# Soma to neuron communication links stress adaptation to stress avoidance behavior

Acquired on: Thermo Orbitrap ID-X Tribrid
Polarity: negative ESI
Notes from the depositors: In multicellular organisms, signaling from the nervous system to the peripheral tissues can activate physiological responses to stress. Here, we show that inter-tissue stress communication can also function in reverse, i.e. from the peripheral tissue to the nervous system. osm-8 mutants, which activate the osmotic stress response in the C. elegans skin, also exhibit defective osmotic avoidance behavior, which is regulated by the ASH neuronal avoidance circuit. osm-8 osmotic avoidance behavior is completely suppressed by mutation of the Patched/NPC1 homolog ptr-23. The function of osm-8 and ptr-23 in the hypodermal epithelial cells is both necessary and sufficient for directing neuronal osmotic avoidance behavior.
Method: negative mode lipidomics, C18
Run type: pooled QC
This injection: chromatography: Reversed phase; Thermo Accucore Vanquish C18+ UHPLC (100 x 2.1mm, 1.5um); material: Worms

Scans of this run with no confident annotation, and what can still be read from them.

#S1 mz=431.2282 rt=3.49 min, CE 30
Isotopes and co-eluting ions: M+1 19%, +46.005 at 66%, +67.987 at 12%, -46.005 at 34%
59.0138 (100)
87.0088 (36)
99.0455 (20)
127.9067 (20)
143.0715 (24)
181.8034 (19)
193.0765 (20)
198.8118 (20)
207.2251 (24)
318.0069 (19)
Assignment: The ion is C21H35O9-. This scan alone may not settle the call. Estimated probability 0.95.

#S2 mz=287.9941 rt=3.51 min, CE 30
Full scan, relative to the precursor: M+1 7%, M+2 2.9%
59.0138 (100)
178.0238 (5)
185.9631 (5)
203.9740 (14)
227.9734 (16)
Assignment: Losses from the precursor: C2H4O2 to 227.9734. Tentative formulas, best first: C6H11NO8PS- 0.30.

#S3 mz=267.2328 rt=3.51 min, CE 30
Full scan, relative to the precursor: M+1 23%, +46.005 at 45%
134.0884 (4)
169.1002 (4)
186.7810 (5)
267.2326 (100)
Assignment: Ion formula probably C17H31O2-. This scan alone may not settle the call.

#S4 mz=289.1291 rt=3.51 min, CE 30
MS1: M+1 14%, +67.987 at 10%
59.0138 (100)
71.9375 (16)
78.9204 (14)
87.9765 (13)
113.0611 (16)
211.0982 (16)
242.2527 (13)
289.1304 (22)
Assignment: Main product ions: 211.0982 C11H15O4-, 59.0138 C2H3O2-. Ion formula probably C13H21O7-. Estimated probability 0.66.

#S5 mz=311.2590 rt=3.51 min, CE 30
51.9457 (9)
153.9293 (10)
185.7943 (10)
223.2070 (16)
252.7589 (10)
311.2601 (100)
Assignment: The ion is C19H35O3-. The spectrum may be mixed.

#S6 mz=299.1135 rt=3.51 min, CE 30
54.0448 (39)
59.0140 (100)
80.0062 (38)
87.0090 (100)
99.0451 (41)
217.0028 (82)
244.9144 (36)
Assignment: The ion is C14H19O7-. This scan alone may not settle the call. Estimated probability 0.90. The spectrum may be mixed.

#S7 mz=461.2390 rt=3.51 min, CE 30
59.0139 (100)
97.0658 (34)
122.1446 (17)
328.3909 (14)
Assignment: Peaks explained: 97.0658 C6H9O-, 59.0139 C2H3O2-. Ion formula probably C22H37O10-. Estimated probability 0.89. The spectrum may be mixed.

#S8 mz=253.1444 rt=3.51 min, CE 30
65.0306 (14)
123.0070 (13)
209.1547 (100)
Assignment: Losses from the precursor: CO2 to 209.1547. C14H21O4-; most likely C14H22O4 as [M-H]-. No structure assigned. Estimated probability 0.83. The spectrum may be mixed.
Candidates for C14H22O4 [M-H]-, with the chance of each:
C=C1C(=O)OC(CCCCCCCC)C1C(=O)O (0.26)
4-methyl-2-octyl-5-oxo-2H-furan-3-carboxylic acid, CCCCCCCCC1OC(=O)C(C)=C1C(=O)O (0.03)
not listed (0.71)

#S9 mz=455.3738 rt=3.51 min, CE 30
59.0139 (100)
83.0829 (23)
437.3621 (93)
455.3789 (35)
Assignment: Ion formula probably C27H51O5-. The spectrum may be mixed.

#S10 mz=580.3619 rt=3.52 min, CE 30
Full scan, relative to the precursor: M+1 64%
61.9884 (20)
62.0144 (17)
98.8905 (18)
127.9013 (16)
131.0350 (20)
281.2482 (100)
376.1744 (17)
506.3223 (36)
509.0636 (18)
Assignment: The ion is C28H55NO9P-. Likely class: Glycerophospholipids. This scan alone may not settle the call. Estimated probability 0.95.

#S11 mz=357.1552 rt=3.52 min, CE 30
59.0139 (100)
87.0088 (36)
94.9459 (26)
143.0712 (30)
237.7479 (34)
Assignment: Fragment formulas: 143.0712 C7H11O3-, 87.0088 C3H3O3-, 59.0139 C2H3O2-. Ion formula probably C17H25O8-. Estimated probability 0.85. The spectrum may be mixed.

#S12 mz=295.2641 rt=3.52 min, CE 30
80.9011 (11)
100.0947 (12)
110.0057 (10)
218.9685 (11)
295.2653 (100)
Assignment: The ion is C19H35O2-. This scan alone may not settle the call. The spectrum may be mixed.

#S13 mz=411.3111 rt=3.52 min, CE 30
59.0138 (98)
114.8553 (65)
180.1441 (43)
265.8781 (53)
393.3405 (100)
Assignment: Ion formula probably C24H43O5-. This scan alone may not settle the call. The spectrum may be mixed.

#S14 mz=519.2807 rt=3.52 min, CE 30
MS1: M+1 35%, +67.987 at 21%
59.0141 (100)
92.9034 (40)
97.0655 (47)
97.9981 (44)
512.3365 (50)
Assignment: Ion formula probably C25H43O11-. This ion alone may not settle the call. Estimated probability 0.69.

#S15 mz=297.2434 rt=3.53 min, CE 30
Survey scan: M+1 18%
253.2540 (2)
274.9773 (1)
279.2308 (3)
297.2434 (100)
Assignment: Losses from the precursor: CO2 to 253.2540. C18H33O3-; most likely C18H34O3 as [M-H]-. No structure assigned.

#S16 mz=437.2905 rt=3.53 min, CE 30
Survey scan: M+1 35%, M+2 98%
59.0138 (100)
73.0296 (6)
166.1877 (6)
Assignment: Ion formula probably C25H41O6-. Estimated probability 0.87.

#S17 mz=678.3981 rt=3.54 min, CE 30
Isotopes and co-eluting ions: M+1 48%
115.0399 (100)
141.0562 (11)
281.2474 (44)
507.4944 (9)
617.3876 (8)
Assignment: Ion formula probably C33H61NO11P-. Likely class: Glycerophospholipids. This scan alone may not settle the call. Estimated probability 0.69.

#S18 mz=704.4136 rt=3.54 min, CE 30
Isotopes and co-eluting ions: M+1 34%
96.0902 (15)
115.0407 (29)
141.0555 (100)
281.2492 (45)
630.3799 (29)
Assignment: Assigned ions: 281.2492 C18H33O2-, 141.0555 C7H9O3-, 115.0407 C5H7O3-. Ion formula probably C35H63NO11P-.

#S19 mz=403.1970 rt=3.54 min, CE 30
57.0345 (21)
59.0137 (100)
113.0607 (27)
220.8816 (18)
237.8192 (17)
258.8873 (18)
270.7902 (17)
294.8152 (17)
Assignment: The ion is C19H31O9-. This scan alone may not settle the call. Estimated probability 0.91. The spectrum may be mixed.

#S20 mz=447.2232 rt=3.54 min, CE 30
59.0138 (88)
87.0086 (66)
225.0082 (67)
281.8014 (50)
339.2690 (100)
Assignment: Ion formula probably C21H35O10-. This scan alone may not settle the call. Much of the strong signal is not assigned to this ion. The spectrum may be mixed.

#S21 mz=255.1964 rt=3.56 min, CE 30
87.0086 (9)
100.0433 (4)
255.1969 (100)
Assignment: The ion is C15H27O3-. This scan alone may not settle the call. Estimated probability 0.96. The spectrum may be mixed.

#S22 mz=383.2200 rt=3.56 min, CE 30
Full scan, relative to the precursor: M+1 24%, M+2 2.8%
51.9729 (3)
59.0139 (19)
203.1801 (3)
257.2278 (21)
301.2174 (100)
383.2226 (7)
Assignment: Fragment formulas: 301.2174 C20H29O2-, 59.0139 C2H3O2-. Ion formula probably C24H31O4-. Estimated probability 0.71.

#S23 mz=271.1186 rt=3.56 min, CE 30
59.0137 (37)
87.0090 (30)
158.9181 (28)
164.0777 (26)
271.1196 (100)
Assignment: Ion formula probably C13H19O6-. Estimated probability 0.72. The spectrum may be mixed.

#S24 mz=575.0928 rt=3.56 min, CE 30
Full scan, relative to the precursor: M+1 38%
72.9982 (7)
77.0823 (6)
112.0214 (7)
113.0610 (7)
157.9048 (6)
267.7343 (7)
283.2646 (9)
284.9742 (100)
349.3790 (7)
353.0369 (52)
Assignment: Tentative formulas, best first: C19H29O16P2- 0.64. If right, neutral C19H30O16P2, [M-H]-. Under C19H29O16P2-: fragment formulas: 353.0369 C11H13O13-, 284.9742 C6H5O13-, 113.0610 C6H9O2-.

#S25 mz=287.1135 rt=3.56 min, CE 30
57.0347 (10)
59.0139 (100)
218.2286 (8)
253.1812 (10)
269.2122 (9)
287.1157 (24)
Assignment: Main product ions: 59.0139 C2H3O2-, 57.0347 C3H5O-. Ion formula probably C13H19O7-. Estimated probability 0.51. The spectrum may be mixed.
